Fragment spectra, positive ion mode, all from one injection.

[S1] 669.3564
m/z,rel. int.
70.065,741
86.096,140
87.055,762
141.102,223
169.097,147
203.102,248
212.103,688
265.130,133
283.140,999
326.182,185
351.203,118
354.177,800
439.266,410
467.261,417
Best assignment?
Low-mass fragments fit 169.097 C8H13N2O2+, 141.102 C7H13N2O+, 87.055 C3H7N2O+, 86.096 C5H12N+, 70.065 C4H8N+. Retention time: 2.2 min.

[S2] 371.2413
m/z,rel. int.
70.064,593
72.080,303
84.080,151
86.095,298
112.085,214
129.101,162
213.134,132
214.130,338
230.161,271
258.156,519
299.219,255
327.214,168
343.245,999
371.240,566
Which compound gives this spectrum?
No confident match or formula. Retention time: 2.2 min.

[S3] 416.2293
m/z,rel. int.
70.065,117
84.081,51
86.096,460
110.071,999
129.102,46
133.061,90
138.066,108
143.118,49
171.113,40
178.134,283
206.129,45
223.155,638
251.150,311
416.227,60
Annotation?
[M+H]+ of C21H29N5O4; a weak lead is CC(C)CC(NC(=O)C(N)Cc1cnc[nH]1)C(=O)NC(Cc1ccccc1)C(=O)O or something close to it. Likely class: Polypeptides. Estimated probability 0.52. Retention time: 2.2 min.
Possible structures for C21H29N5O4 [M+H]+ (probability): CC(C)CC(NC(=O)C(N)Cc1cnc[nH]1)C(=O)NC(Cc1ccccc1)C(=O)O (0.13) | CC(C)CC(N)C(=O)NC(Cc1cnc[nH]1)C(=O)NC(Cc1ccccc1)C(=O)O (0.09) | CCC(C)C(NC(=O)C(N)Cc1cnc[nH]1)C(=O)NC(Cc1ccccc1)C(=O)O (0.06) | none of these (0.72)
Assigned peaks: 70.065 = C4H8N+ | 84.081 = C5H10N+ | 86.096 = C5H12N+ | 110.071 = C5H8N3+ | 129.102 = C6H13N2O+ | 133.061 = C4H9N2O3+ | 138.066 = C6H8N3O+ | 143.118 = C7H15N2O+ | 171.113 = C8H15N2O2+ | 178.134 = C10H16N3+ | 206.129 = C11H16N3O+ | 223.155 = C11H19N4O+ (loss of C10H11NO3) | 251.150 = C12H19N4O2+ (loss of C9H11NO2) | 416.227 = precursor

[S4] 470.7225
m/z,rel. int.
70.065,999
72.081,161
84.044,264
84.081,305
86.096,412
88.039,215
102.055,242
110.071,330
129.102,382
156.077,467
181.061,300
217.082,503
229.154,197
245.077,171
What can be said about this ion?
Low-mass fragments fit 156.077 C6H10N3O2+, 129.102 C6H13N2O+, 110.071 C5H8N3+, 102.055 C4H8NO2+, 88.039 C3H6NO2+, 86.096 C5H12N+, 84.081 C5H10N+, 84.044 C4H6NO+, 72.081 C4H10N+, 70.065 C4H8N+. Retention time: 2.2 min.

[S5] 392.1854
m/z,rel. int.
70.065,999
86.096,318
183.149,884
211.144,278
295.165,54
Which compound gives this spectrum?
Likely formula C16H29N3O6S ([M+H]+, ion C16H30N3O6S+). Estimated probability 0.77. Retention time: 2.2 min.
Assigned peaks: 70.065 = C4H8N+ | 86.096 = C5H12N+ | 183.149 = C10H19N2O+ | 211.144 = C11H19N2O2+ (loss of C5H11NO4S) | 295.165 = C15H23N2O4+ (loss of CH7NO2S)

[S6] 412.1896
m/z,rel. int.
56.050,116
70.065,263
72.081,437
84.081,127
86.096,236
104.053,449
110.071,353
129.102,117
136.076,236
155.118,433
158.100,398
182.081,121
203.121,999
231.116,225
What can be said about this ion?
Likely formula C19H29N3O5S ([M+H]+, ion C19H30N3O5S+). Estimated probability 0.85. Retention time: 2.2 min.
Assigned peaks: 56.050 = C3H6N+ | 70.065 = C4H8N+ | 72.081 = C4H10N+ | 84.081 = C5H10N+ | 86.096 = C5H12N+ | 104.053 = C4H10NS+ | 110.071 = C5H8N3+ | 129.102 = C6H13N2O+ | 136.076 = C8H10NO+ | 155.118 = C8H15N2O+ | 158.100 = C8H16NS+ | 182.081 = C9H12NO3+ | 203.121 = C9H19N2OS+

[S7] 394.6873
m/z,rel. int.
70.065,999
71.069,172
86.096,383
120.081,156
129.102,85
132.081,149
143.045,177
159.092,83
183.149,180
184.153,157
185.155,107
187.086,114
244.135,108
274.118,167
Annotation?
Low-mass fragments fit 159.092 C10H11N2+, 143.045 C5H7N2O3+, 132.081 C9H10N+, 129.102 C6H13N2O+, 120.081 C8H10N+, 86.096 C5H12N+, 70.065 C4H8N+. Retention time: 2.2 min.

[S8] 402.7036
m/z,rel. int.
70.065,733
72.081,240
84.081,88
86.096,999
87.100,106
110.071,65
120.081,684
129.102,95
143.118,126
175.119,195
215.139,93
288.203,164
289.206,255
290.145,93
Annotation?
Low-mass fragments fit 143.118 C7H15N2O+, 129.102 C6H13N2O+, 120.081 C8H10N+, 110.071 C5H8N3+, 86.096 C5H12N+, 84.081 C5H10N+, 72.081 C4H10N+, 70.065 C4H8N+. Retention time: 2.2 min.

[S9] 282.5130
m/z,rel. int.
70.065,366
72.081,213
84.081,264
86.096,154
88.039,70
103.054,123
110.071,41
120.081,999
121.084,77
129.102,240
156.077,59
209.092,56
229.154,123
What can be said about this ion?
Low-mass fragments fit 72.081 C4H10N+, 70.065 C4H8N+. Retention time: 2.3 min.

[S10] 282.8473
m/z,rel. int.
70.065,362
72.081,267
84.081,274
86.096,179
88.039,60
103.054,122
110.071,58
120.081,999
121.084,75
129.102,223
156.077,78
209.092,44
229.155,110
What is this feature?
Low-mass fragments fit 72.081 C4H10N+, 70.065 C4H8N+. Retention time: 2.3 min.

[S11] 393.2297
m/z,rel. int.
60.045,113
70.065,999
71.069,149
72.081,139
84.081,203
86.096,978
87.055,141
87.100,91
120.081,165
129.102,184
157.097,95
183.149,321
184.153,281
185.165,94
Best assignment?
Low-mass fragments fit 157.097 C7H13N2O2+, 129.102 C6H13N2O+, 120.081 C8H10N+, 87.055 C3H7N2O+, 86.096 C5H12N+, 84.081 C5H10N+, 72.081 C4H10N+, 70.065 C4H8N+, 60.045 C2H6NO+. Retention time: 2.3 min.

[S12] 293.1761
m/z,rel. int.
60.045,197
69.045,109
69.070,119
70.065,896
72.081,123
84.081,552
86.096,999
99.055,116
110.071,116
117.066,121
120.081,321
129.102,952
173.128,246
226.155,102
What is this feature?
Low-mass fragments fit 120.081 C8H10N+, 110.071 C5H8N3+, 86.096 C5H12N+, 84.081 C5H10N+, 72.081 C4H10N+, 70.065 C4H8N+, 69.070 C5H9+, 69.045 C3H5N2+, 60.045 C2H6NO+. Retention time: 2.3 min.

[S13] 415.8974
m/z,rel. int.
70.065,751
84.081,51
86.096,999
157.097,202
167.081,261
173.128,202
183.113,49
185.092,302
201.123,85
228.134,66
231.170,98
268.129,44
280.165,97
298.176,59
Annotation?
Low-mass fragments fit 173.128 C8H17N2O2+, 167.081 C8H11N2O2+, 157.097 C7H13N2O2+, 86.096 C5H12N+, 84.081 C5H10N+, 70.065 C4H8N+. Retention time: 2.3 min.

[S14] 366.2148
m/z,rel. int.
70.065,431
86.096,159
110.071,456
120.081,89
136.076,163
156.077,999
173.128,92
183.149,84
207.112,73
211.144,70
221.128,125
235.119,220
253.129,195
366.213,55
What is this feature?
[M+H]+ of C17H27N5O4; a weak lead is CC(C)CC(N)C(=O)N1CCCC1C(=O)NC(Cc1cnc[nH]1)C(=O)O or something close to it. Estimated probability 0.53. Retention time: 2.4 min.
Possible structures for C17H27N5O4 [M+H]+ (probability): CC(C)CC(N)C(=O)N1CCCC1C(=O)NC(Cc1cnc[nH]1)C(=O)O (0.29) | CCC(C)C(N)C(=O)N1CCCC1C(=O)NC(Cc1cnc[nH]1)C(=O)O (0.06) | none of these (0.65)
Assigned peaks: 70.065 = C4H8N+ | 86.096 = C5H12N+ | 110.071 = C5H8N3+ | 120.081 = C8H10N+ | 136.076 = C8H10NO+ | 156.077 = C6H10N3O2+ | 173.128 = C8H17N2O2+ (loss of C9H11N3O2) | 183.149 = C10H19N2O+ (loss of C7H9N3O3) | 211.144 = C11H19N2O2+ (loss of C6H9N3O2) | 221.128 = C12H17N2O2+ (loss of C5H11N3O2) | 235.119 = C11H15N4O2+ (loss of C6H13NO2) | 253.129 = C11H17N4O3+ (loss of C6H11NO) | 366.213 = precursor

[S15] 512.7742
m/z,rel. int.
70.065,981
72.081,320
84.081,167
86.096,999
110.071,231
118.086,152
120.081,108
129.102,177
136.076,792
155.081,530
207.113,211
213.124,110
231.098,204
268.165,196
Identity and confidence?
Low-mass fragments fit 155.081 C7H11N2O2+, 136.076 C8H10NO+, 129.102 C6H13N2O+, 120.081 C8H10N+, 118.086 C5H12NO2+, 110.071 C5H8N3+, 86.096 C5H12N+, 84.081 C5H10N+, 72.081 C4H10N+, 70.065 C4H8N+. Retention time: 2.4 min.

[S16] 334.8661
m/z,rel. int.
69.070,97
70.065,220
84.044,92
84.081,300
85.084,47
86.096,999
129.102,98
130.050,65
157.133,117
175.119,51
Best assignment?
Low-mass fragments fit 130.050 C5H8NO3+, 129.102 C6H13N2O+, 86.096 C5H12N+, 84.081 C5H10N+, 84.044 C4H6NO+, 70.065 C4H8N+, 69.070 C5H9+. Retention time: 2.4 min.

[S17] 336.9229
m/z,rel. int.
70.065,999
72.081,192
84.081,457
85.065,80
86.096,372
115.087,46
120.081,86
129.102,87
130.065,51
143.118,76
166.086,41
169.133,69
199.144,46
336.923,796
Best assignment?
Low-mass fragments fit 130.065 C9H8N+, 129.102 C6H13N2O+, 120.081 C8H10N+, 86.096 C5H12N+, 85.065 C5H9O+, 84.081 C5H10N+, 72.081 C4H10N+, 70.065 C4H8N+. Retention time: 2.5 min.

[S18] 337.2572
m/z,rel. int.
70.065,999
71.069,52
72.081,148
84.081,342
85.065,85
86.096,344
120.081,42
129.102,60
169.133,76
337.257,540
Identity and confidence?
Low-mass fragments fit 169.133 C9H17N2O+, 129.102 C6H13N2O+, 86.096 C5H12N+, 85.065 C5H9O+, 84.081 C5H10N+, 72.081 C4H10N+, 70.065 C4H8N+. Retention time: 2.5 min.

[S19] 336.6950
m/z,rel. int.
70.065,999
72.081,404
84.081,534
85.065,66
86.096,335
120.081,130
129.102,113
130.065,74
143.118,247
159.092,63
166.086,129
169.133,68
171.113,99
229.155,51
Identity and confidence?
Low-mass fragments fit 130.065 C9H8N+, 129.102 C6H13N2O+, 120.081 C8H10N+, 86.096 C5H12N+, 85.065 C5H9O+, 84.081 C5H10N+, 72.081 C4H10N+, 70.065 C4H8N+. Retention time: 2.5 min.

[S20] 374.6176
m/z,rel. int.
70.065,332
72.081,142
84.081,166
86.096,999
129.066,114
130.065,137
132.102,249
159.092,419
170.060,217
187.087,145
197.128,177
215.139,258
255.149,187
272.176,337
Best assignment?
Low-mass fragments fit 159.092 C10H11N2+, 132.102 C6H14NO2+, 130.065 C9H8N+, 129.066 C5H9N2O2+, 86.096 C5H12N+, 84.081 C5H10N+, 72.081 C4H10N+, 70.065 C4H8N+. Retention time: 2.5 min.

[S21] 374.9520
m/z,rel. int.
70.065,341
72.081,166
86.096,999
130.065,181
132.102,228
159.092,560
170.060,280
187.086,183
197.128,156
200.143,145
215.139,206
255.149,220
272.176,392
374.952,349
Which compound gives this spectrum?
Low-mass fragments fit 159.092 C10H11N2+, 132.102 C6H14NO2+, 130.065 C9H8N+, 86.096 C5H12N+, 72.081 C4H10N+, 70.065 C4H8N+. Retention time: 2.5 min.

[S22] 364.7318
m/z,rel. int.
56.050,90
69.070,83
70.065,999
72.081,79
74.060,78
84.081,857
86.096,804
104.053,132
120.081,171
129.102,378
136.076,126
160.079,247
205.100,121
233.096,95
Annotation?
Low-mass fragments fit 136.076 C8H10NO+, 129.102 C6H13N2O+, 120.081 C8H10N+, 86.096 C5H12N+, 84.081 C5H10N+, 74.060 C3H8NO+, 72.081 C4H10N+, 70.065 C4H8N+, 69.070 C5H9+, 56.050 C3H6N+. Retention time: 2.6 min.

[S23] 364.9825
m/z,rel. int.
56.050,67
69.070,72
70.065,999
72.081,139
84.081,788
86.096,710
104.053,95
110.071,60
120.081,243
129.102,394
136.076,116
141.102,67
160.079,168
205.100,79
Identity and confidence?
Low-mass fragments fit 141.102 C7H13N2O+, 136.076 C8H10NO+, 129.102 C6H13N2O+, 120.081 C8H10N+, 110.071 C5H8N3+, 86.096 C5H12N+, 84.081 C5H10N+, 72.081 C4H10N+, 70.065 C4H8N+, 69.070 C5H9+, 56.050 C3H6N+. Retention time: 2.6 min.

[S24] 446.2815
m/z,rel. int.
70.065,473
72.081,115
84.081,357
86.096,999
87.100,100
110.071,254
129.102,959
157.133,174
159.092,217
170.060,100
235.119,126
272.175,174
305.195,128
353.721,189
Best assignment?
Low-mass fragments fit 159.092 C10H11N2+, 157.133 C8H17N2O+, 129.102 C6H13N2O+, 110.071 C5H8N3+, 86.096 C5H12N+, 84.081 C5H10N+, 72.081 C4H10N+, 70.065 C4H8N+. Retention time: 2.6 min.

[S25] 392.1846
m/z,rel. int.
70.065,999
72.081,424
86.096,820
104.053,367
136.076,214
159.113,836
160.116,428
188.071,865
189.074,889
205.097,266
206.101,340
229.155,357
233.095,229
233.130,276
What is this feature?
Low-mass fragments fit 159.113 C7H15N2O2+, 136.076 C8H10NO+, 86.096 C5H12N+, 72.081 C4H10N+, 70.065 C4H8N+. Tentative formulas, best first: C16H30N3O6S+, score 0.44. Retention time: 2.6 min.

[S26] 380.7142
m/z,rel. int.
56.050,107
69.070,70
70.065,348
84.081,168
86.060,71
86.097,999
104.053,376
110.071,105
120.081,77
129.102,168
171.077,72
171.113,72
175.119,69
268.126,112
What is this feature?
Low-mass fragments fit 171.113 C8H15N2O2+, 171.077 C7H11N2O3+, 129.102 C6H13N2O+, 120.081 C8H10N+, 110.071 C5H8N3+, 86.097 C5H12N+, 86.060 C4H8NO+, 84.081 C5H10N+, 70.065 C4H8N+, 69.070 C5H9+, 56.050 C3H6N+. Retention time: 2.7 min.

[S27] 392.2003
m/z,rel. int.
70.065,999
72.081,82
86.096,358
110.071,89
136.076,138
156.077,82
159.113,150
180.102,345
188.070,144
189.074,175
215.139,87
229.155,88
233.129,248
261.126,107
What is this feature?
Tentative formulas, best first: C20H30N3O3S+, score 0.67. If right, neutral C20H29N3O3S, [M+H]+. If C20H30N3O3S+: main product ions: 233.129 C13H17N2O2+, 229.155 C11H21N2O3+, 215.139 C10H19N2O3+, 189.074 C12H13S+, 188.070 C11H10NO2+, 180.102 C10H14NO2+, 159.113 C7H15N2O2+, 156.077 C6H10N3O2+, 136.076 C8H10NO+, 110.071 C5H8N3+, 86.096 C5H12N+, 72.081 C4H10N+, 70.065 C4H8N+. Retention time: 2.7 min.

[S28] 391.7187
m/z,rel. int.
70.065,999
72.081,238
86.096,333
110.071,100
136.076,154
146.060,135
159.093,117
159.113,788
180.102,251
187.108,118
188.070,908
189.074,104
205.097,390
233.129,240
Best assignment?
Low-mass fragments fit 159.113 C7H15N2O2+, 136.076 C8H10NO+, 110.071 C5H8N3+, 86.096 C5H12N+, 72.081 C4H10N+, 70.065 C4H8N+. Retention time: 2.7 min.

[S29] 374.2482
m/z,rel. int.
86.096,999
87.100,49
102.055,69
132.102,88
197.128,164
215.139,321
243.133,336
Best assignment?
Low-mass fragments fit 132.102 C6H14NO2+, 102.055 C4H8NO2+, 86.096 C5H12N+. Retention time: 2.7 min.

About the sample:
Source given for the study: environmental samples
Mass spectrometer: Q Exactive
Sample: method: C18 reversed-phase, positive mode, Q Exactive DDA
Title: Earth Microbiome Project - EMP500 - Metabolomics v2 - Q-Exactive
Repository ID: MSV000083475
